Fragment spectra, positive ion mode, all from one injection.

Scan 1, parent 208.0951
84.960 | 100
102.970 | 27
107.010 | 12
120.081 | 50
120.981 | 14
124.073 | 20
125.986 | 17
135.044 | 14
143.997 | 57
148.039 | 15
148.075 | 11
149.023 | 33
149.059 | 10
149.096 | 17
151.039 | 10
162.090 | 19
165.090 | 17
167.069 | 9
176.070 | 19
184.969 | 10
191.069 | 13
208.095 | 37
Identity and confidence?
Precursor loses CH4O to 176.070, HNCO to 165.090, CH2O2 to 162.090, C3H9N to 149.023. Fragments with one fitting formula: 149.096 C10H13O+, 120.081 C8H10N+. Commonly read as 120.081 (phenylalanine immonium), though other structures fit. Elutes at 2.2 min.

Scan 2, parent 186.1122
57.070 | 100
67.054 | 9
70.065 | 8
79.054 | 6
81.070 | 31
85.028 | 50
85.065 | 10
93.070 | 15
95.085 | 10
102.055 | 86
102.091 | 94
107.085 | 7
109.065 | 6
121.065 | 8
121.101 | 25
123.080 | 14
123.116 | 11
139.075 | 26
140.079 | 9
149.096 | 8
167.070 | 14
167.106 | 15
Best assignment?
C9H16NO3+; most likely C9H15NO3 as [M+H]+. No structure assigned. Elutes at 2.2 min.
Candidates for C9H15NO3 [M+H]+, with the chance of each: CC(=O)CC(=O)NC(=O)CC(C)C (in silico), p=7%; 2-methyl-N-(3-oxobutanoyl)butanamide, CCC(C)C(=O)NC(=O)CC(C)=O, p=6%; N-(3-oxobutanoyl)pentanamide, CCCCC(=O)NC(=O)CC(C)=O, p=4%; something else, p=83%
Assigned peaks: 57.070 C4H9+; 67.054 C5H7+; 70.065 C4H8N+; 79.054 C6H7+; 81.070 C6H9+; 85.028 C4H5O2+; 85.065 C5H9O+; 93.070 C7H9+ loss of C2H7NO3; 95.085 C7H11+ loss of C2H5NO3; 102.055 C4H8NO2+ loss of C5H8O; 102.091 C5H12NO+ loss of C4H4O2; 107.085 C8H11+ loss of CH5NO3; 109.065 C7H9O+ loss of C2H7NO2; 121.065 C8H9O+ loss of CH7NO2; 123.080 C8H11O+ loss of CH5NO2; 139.075 C8H11O2+ loss of CH5NO

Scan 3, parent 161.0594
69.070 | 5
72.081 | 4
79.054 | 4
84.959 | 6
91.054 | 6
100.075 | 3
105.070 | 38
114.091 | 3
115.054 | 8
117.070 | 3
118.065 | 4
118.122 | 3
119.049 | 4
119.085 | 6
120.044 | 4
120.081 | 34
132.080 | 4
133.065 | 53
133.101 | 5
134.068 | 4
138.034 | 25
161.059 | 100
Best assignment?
Precursor loses CO to 133.065, CH2O2 to 115.054. Fragments with one fitting formula: 117.070 C9H9+, 115.054 C9H7+, 114.091 C6H12NO+, 105.070 C8H9+, 100.075 C5H10NO+, 91.054 C7H7+, 79.054 C6H7+, 72.081 C4H10N+. Elutes at 2.3 min.

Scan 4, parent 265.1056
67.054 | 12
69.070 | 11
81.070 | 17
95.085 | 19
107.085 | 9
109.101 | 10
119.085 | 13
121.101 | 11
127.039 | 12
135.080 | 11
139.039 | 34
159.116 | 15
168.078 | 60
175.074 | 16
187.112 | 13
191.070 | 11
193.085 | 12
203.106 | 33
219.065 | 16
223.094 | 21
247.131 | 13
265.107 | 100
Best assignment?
C14H17O5+; most likely C14H16O5 as [M+H]+. No structure assigned. Elutes at 2.3 min.
Candidates for C14H16O5 [M+H]+, with the chance of each: COc1cc(C(C)C2OC(=O)C=C2C)oc(=O)c1C, p=28%; Infectopyrone, COc1cc(C(C)=CC(C)=CC(=O)O)oc(=O)c1C, p=4%; something else, p=68%
Assigned peaks: 67.054 C5H7+; 69.070 C5H9+; 81.070 C6H9+; 95.085 C7H11+; 107.085 C8H11+; 109.101 C8H13+; 119.085 C9H11+; 121.101 C9H13+; 127.039 C6H7O3+; 135.080 C9H11O+; 139.039 C7H7O3+; 159.116 C12H15+; 168.078 C9H12O3+•; 175.074 C11H11O2+ loss of C3H6O3; 187.112 C13H15O+ loss of CH2O4; 191.070 C11H11O3+ loss of C3H6O2; 193.085 C11H13O3+ loss of C3H4O2; 203.106 C13H15O2+ loss of CH2O3; 219.065 C12H11O4+ loss of C2H6O; 265.107 precursor

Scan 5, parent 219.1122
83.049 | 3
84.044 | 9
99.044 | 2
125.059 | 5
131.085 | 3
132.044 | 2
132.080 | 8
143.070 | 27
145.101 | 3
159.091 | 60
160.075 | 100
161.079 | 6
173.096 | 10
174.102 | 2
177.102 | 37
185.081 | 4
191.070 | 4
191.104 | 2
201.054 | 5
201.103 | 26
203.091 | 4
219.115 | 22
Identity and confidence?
[M+H]+ of C12H14N2O2; a weak lead is N-Acetylserotonin, CC(=O)NCCc1c[nH]c2ccc(O)cc12 or something close to it. Elutes at 2.3 min.
Candidates for C12H14N2O2 [M+H]+, with the chance of each: N-Acetylserotonin, CC(=O)NCCc1c[nH]c2ccc(O)cc12, p=8%; N-[2-(2-oxo-1,3-dihydroindol-3-yl)ethyl]acetamide, CC(=O)NCCC1C(=O)Nc2ccccc21, p=8%; 1-acetyl-1,2,3,3a,8,8ahexahydropyrrolo[2,3-b]indol-3a-ol, CC(=O)N1CCC2(O)c3ccccc3NC12, p=4%; something else, p=80%
Assigned peaks: 84.044 C4H6NO+; 125.059 C7H9O2+ loss of C5H6N2; 132.080 C9H10N+ loss of C3H5NO2; 159.091 C10H11N2+ loss of C2H4O2; 160.075 C10H10NO+ loss of C2H5NO; 177.102 C10H13N2O+ loss of C2H2O; 201.103 C12H13N2O+ loss of H2O

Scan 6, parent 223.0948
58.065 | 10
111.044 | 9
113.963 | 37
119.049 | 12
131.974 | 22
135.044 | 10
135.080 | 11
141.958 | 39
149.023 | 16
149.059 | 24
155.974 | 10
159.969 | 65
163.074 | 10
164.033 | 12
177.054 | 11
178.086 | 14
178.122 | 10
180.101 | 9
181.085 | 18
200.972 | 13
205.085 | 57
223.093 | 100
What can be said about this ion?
Precursor loses H2O to 205.085, C2H2O to 181.085, C2H6O to 177.054, C2H4O2 to 163.074. Fragments with one fitting formula: 135.080 C9H11O+, 111.044 C6H7O2+, 58.065 C3H8N+. Elutes at 2.3 min.

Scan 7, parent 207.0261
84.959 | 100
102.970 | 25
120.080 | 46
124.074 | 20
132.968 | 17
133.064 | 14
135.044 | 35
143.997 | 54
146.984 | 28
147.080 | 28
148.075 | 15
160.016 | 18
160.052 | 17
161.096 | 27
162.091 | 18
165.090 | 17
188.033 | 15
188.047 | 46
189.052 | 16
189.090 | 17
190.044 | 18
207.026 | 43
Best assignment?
No confident match or formula. Elutes at 2.3 min.

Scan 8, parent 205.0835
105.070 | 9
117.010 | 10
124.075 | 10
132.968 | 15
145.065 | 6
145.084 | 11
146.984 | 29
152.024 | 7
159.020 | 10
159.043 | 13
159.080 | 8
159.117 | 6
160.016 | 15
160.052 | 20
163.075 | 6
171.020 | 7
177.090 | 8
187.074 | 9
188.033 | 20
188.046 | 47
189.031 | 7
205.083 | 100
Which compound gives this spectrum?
Best ion formula, uncertain: C10H14NaO3+. This scan alone may not settle the call. Much of the strong signal is not assigned to this ion. Elutes at 2.3 min.

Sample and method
Organism: Alternaria
Instrument: Q Exactive
Run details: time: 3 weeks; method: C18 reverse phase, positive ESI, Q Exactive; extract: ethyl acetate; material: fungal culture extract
Project: Chemical and Genetic Fungal Diversity
